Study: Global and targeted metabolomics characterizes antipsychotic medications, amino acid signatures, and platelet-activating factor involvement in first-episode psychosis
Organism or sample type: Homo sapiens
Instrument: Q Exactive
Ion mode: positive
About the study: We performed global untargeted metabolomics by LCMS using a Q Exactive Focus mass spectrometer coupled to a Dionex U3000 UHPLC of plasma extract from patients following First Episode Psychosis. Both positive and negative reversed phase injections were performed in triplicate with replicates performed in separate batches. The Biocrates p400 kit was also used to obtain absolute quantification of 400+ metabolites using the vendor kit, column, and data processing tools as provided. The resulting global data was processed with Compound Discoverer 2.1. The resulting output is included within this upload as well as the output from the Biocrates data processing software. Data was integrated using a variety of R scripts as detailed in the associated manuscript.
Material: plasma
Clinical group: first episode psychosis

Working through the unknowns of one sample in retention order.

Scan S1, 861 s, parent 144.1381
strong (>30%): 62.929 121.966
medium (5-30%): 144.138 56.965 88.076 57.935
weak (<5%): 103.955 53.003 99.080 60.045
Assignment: Composition C8H18NO+; not identified further. A better scan would help confirm this. Some main peaks are unassigned, so the spectrum may be mixed.

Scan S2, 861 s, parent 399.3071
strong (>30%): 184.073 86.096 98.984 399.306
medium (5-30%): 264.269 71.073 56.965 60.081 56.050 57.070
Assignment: Small ions: 86.096 C5H12N+, 60.081 C3H10N+, 57.070 C4H9+, 56.050 C3H6N+. No confident formula. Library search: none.

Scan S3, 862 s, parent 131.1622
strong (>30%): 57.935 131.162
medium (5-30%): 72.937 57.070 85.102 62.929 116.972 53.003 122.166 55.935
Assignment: Reads as inorganic or metal-containing ion. A better scan would help confirm this.

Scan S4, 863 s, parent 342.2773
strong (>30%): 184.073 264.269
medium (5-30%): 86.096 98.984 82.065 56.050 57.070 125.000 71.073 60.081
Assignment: Small ions: 86.096 C5H12N+, 82.065 C5H8N+, 60.081 C3H10N+, 57.070 C4H9+, 56.050 C3H6N+. No confident formula. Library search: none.

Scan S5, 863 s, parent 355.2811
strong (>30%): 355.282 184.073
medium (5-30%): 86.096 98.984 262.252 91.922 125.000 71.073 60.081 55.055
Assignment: Small ions: 86.096 C5H12N+, 60.081 C3H10N+, 55.055 C4H7+. No confident formula. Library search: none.

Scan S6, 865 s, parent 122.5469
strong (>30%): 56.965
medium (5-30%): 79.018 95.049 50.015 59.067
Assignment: No confident formula. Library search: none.

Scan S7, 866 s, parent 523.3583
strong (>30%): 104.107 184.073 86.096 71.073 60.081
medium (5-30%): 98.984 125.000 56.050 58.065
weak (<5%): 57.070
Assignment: Composition C26H53NO7P+; not identified further. Likely class: Glycerophospholipids. The selected precursor is its M+1 isotope peak.

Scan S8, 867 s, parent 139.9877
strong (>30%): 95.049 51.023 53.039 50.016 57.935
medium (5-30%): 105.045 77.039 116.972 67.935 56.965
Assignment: No confident formula. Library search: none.

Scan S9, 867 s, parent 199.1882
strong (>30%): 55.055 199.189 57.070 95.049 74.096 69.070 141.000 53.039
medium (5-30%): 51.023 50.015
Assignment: Likely formula C12H23NO ([M+H]+, ion C12H24NO+). The selected precursor is its M+1 isotope peak.

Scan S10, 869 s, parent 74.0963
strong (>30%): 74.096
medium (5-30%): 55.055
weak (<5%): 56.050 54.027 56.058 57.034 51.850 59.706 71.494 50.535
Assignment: Best ion formula, uncertain: C4H12N+.

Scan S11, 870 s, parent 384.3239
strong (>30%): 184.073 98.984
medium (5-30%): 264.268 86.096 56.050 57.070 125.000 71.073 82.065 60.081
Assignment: Small ions: 86.096 C5H12N+, 82.065 C5H8N+, 60.081 C3H10N+, 57.070 C4H9+, 56.050 C3H6N+. No confident formula. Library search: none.

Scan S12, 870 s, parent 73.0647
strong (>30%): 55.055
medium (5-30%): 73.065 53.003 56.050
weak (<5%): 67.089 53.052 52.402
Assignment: Likely formula C4H8O ([M+H]+, ion C4H9O+).
Annotated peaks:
- m/z 55.055 C4H7+
- m/z 73.065 C4H9O+ precursor
Structure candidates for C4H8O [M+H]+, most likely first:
- Butanone, CCC(C)=O 0.23
- 2-methylpropanal, CC(C)C=O 0.13
- Tetrahydrofuran, C1CCOC1 0.07
- 3-Buten-1-ol, C=CCCO 0.06
- Cyclobutanol, OC1CCC1 0.03
- other 0.48

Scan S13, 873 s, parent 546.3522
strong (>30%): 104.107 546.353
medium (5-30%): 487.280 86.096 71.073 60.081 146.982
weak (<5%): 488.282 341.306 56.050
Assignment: Likely formula C26H54NO7P ([M+Na]+, ion C26H54NNaO7P+). Likely class: Glycerophospholipids.
Annotated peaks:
- m/z 60.081 C3H10N+
- m/z 86.096 C5H12N+
- m/z 104.107 C5H14NO+
- m/z 146.982 C2H5NaO4P+
- m/z 487.280 C23H45NaO7P+
- m/z 546.353 C26H54NNaO7P+ precursor

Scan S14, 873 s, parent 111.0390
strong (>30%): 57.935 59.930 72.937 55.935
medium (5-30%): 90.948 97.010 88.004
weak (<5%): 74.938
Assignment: Reads as inorganic or metal-containing ion.

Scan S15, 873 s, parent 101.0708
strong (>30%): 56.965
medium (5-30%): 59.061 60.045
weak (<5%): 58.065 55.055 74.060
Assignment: Composition C4H9N2O+; not identified further. Some main peaks are unassigned, so the spectrum may be mixed.

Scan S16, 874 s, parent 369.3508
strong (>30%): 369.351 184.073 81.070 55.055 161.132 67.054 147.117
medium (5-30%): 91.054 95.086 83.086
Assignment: Small ions: 161.132 C12H17+, 147.117 C11H15+, 95.086 C7H11+, 91.054 C7H7+, 83.086 C6H11+, 81.070 C6H9+, 67.054 C5H7+, 55.055 C4H7+. Commonly read as 91.054 (benzyl or tropylium), though other structures fit. No confident formula. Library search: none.

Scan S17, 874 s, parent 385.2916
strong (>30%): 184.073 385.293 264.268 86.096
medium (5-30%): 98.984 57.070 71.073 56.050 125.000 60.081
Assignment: Small ions: 86.096 C5H12N+, 60.081 C3H10N+, 57.070 C4H9+, 56.050 C3H6N+. No confident formula. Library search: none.

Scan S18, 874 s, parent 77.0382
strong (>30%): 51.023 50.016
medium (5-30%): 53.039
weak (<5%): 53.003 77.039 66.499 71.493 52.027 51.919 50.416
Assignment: Best ion formula, uncertain: C6H5+. May be an in-source fragment.
Annotated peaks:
- m/z 50.016 C4H2+•
- m/z 51.023 C4H3+
- m/z 77.039 C6H5+ precursor

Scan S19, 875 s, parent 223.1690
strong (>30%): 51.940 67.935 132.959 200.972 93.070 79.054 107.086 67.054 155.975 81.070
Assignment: Likely formula C14H22O2 ([M+H]+, ion C14H23O2+). Some main peaks are unassigned, so the spectrum may be mixed.

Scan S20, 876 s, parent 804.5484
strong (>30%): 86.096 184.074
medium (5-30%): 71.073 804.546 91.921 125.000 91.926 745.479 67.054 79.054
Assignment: A weak lead: PC 38:7, C46H78NO8P, [M+H]+. A better scan would help confirm this.
Annotated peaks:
- m/z 67.054 C5H7+
- m/z 79.054 C6H7+
- m/z 86.096 C5H12N+
- m/z 125.000 C2H6O4P+
- m/z 184.074 C5H15NO4P+
- m/z 745.479 C43H70O8P+
- m/z 804.546 C46H79NO8P+ precursor

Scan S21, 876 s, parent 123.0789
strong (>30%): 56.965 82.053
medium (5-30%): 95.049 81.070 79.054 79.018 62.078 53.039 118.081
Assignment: Losses from the precursor: C2H4 to 95.049. Small ions: 81.070 C6H9+, 79.054 C6H7+, 79.018 C5H3O+, 53.039 C4H5+. No confident formula. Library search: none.

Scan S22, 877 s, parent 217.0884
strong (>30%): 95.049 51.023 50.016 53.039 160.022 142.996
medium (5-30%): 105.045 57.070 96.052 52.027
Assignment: Small ions: 95.049 C6H7O+, 57.070 C4H9+, 53.039 C4H5+, 51.023 C4H3+. Formula candidates: C10H17O3S+ 0.19. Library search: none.

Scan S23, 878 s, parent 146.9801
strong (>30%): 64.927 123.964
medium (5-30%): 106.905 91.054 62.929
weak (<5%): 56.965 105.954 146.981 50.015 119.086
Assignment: Reads as inorganic or metal-containing ion.

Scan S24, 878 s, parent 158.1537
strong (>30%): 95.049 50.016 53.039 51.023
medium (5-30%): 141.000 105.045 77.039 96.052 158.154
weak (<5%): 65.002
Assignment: No confident formula. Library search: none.

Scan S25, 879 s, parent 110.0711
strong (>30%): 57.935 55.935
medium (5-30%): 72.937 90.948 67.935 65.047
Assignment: Reads as inorganic or metal-containing ion.

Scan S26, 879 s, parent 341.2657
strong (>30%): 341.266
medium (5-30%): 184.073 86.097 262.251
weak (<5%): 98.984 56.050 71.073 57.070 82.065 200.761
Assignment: Small ions: 86.097 C5H12N+, 82.065 C5H8N+, 57.070 C4H9+, 56.050 C3H6N+. No confident formula. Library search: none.

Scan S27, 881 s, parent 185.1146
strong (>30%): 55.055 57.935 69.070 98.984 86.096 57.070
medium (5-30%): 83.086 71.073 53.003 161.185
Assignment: Small ions: 57.070 C4H9+. No confident formula. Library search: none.

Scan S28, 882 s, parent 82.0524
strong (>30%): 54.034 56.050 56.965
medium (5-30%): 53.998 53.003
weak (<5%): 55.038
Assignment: Small ions: 54.034 C3H4N+. No confident formula. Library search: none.

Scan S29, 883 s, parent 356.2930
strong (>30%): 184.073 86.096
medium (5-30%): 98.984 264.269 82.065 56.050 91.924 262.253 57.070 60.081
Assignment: Small ions: 86.096 C5H12N+, 82.065 C5H8N+, 60.081 C3H10N+, 57.070 C4H9+, 56.050 C3H6N+. No confident formula. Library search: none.

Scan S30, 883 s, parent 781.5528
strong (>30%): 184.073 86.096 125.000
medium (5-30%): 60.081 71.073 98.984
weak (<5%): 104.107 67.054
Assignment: Small ions: 86.096 C5H12N+, 60.081 C3H10N+. No confident formula. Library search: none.

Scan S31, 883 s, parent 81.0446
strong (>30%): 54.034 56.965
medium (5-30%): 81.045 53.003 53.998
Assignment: Best ion formula, uncertain: C4H5N2+. This ion alone may not settle the call.
Annotated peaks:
- m/z 54.034 C3H4N+
- m/z 81.045 C4H5N2+ precursor

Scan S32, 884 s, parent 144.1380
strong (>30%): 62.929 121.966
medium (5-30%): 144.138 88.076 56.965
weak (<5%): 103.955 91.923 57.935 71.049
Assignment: Best ion formula, uncertain: C8H18NO+. The call may need more than this one scan. Some main peaks are unassigned, so the spectrum may be mixed.

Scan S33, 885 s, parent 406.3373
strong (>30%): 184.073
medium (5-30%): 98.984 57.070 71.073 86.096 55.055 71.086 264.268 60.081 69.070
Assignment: Small ions: 86.096 C5H12N+, 71.086 C5H11+, 69.070 C5H9+, 60.081 C3H10N+, 57.070 C4H9+, 55.055 C4H7+. No confident formula. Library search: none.

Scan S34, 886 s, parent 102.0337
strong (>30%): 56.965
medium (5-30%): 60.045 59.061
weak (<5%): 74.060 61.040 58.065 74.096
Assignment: No confident formula. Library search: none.
